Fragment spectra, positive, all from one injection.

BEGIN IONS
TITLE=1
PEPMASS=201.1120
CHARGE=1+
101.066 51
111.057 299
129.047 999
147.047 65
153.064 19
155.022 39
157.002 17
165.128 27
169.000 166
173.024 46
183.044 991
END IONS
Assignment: Ion formula probably C10H17O4+. This scan alone may not settle the call. Much of the strong signal is not assigned to this ion. Eluted at 0.8 min.

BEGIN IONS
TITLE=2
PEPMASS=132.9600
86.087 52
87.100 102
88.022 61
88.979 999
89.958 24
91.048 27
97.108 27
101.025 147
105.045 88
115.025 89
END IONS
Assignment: Likely inorganic or metal-containing ion. This scan alone may not settle the call. Confidence 0.78. Eluted at 0.8 min.

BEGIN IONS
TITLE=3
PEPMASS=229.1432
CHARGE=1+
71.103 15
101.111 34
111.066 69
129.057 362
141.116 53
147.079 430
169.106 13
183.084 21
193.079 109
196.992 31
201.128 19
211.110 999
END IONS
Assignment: Ion formula probably C12H21O4+. This scan alone may not settle the call. Much of the strong signal is not assigned to this ion. Eluted at 0.8 min.

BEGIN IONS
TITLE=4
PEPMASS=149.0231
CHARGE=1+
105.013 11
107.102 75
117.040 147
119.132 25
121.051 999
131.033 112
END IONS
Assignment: Ion formula probably C8H5O3+. This scan alone may not settle the call. Much of the strong signal is not assigned to this ion. Eluted at 0.8 min.

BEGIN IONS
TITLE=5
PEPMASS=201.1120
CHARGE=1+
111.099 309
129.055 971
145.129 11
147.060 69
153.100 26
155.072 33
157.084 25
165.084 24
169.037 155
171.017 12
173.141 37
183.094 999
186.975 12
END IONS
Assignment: Ion formula probably C10H17O4+. This scan alone may not settle the call. Much of the strong signal is not assigned to this ion. Eluted at 0.8 min.

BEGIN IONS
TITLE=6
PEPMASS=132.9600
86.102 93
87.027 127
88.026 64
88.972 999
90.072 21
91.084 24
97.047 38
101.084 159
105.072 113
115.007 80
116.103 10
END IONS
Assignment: Likely inorganic or metal-containing ion. This scan alone may not settle the call. Confidence 0.78. Eluted at 0.8 min.

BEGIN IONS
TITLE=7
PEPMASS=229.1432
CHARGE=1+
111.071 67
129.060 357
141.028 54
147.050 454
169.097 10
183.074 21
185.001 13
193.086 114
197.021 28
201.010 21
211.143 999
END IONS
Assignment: Ion formula probably C12H21O4+. This scan alone may not settle the call. Much of the strong signal is not assigned to this ion. Eluted at 0.8 min.

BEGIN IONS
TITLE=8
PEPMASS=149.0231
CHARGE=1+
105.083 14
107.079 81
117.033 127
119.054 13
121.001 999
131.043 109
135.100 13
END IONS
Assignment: Ion formula probably C8H5O3+. This scan alone may not settle the call. Much of the strong signal is not assigned to this ion. Eluted at 0.8 min.

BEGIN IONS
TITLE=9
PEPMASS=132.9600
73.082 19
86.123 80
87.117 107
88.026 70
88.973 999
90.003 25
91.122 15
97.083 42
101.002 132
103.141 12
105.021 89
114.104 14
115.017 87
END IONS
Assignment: Likely inorganic or metal-containing ion. This scan alone may not settle the call. Confidence 0.78. Eluted at 0.8 min.

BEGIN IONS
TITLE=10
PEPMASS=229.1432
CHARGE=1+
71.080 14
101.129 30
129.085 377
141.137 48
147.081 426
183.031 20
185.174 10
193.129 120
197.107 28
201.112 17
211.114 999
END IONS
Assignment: Ion formula probably C12H21O4+. This scan alone may not settle the call. Much of the strong signal is not assigned to this ion. Eluted at 0.8 min.

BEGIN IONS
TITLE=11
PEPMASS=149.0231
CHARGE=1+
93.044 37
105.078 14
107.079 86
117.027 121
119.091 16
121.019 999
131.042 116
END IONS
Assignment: Ion formula probably C8H5O3+. This scan alone may not settle the call. Much of the strong signal is not assigned to this ion. Eluted at 0.8 min.

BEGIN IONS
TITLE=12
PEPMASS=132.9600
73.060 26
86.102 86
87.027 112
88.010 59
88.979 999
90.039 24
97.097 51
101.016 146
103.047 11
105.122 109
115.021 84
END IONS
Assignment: Likely inorganic or metal-containing ion. This scan alone may not settle the call. Confidence 0.78. Eluted at 0.8 min.

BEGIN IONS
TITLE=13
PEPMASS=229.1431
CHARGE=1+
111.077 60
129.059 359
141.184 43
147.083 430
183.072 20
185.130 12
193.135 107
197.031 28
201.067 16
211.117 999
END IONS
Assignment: Ion formula probably C12H21O4+. This scan alone may not settle the call. Much of the strong signal is not assigned to this ion. Eluted at 0.9 min.

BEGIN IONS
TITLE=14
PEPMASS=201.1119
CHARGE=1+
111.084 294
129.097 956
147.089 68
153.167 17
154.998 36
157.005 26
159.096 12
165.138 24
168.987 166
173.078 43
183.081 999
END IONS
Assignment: Ion formula probably C10H17O4+. This scan alone may not settle the call. Much of the strong signal is not assigned to this ion. Eluted at 0.9 min.

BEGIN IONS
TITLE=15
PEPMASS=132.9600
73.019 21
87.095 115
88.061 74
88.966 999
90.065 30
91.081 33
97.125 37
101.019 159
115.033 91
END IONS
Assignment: Likely inorganic or metal-containing ion. This scan alone may not settle the call. Confidence 0.78. Eluted at 0.9 min.

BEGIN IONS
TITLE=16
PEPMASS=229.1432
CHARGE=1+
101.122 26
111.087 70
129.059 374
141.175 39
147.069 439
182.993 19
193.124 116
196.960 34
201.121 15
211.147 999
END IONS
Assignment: Ion formula probably C12H21O4+. This scan alone may not settle the call. Much of the strong signal is not assigned to this ion. Eluted at 0.9 min.

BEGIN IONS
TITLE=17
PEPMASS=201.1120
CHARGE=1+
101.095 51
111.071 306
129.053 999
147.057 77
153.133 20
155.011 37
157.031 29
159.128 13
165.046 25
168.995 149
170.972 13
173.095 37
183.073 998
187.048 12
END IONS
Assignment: Ion formula probably C10H17O4+. This scan alone may not settle the call. Much of the strong signal is not assigned to this ion. Eluted at 0.9 min.

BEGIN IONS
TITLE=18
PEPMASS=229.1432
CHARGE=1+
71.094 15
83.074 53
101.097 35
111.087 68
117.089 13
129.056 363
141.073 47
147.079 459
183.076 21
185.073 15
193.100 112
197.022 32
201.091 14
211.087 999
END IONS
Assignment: Ion formula probably C12H21O4+. This scan alone may not settle the call. Much of the strong signal is not assigned to this ion. Eluted at 0.9 min.

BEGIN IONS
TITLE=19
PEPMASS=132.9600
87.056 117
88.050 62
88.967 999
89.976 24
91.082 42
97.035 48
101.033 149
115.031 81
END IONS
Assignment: Likely inorganic or metal-containing ion. This scan alone may not settle the call. Confidence 0.78. Eluted at 0.9 min.

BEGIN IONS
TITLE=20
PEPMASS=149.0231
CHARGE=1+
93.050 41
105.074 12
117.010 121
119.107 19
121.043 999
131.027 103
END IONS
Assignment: Ion formula probably C8H5O3+. This scan alone may not settle the call. Much of the strong signal is not assigned to this ion. Eluted at 0.9 min.

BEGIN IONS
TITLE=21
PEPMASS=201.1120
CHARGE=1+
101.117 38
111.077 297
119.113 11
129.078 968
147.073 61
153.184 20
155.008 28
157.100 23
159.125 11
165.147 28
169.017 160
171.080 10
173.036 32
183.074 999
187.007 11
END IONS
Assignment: Ion formula probably C10H17O4+. This scan alone may not settle the call. Much of the strong signal is not assigned to this ion. Eluted at 0.9 min.

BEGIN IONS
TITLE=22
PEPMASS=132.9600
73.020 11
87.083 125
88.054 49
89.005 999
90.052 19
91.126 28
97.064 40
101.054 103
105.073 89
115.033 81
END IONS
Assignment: Likely inorganic or metal-containing ion. This scan alone may not settle the call. Confidence 0.78. Eluted at 0.9 min.

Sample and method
Instrument: LTQ Orbitrap Velos (Thermo Scientific)
Run type: pooled QC
Project: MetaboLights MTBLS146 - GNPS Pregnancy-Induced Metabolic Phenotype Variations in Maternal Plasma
Keywords: Homo sapiens
MassIVE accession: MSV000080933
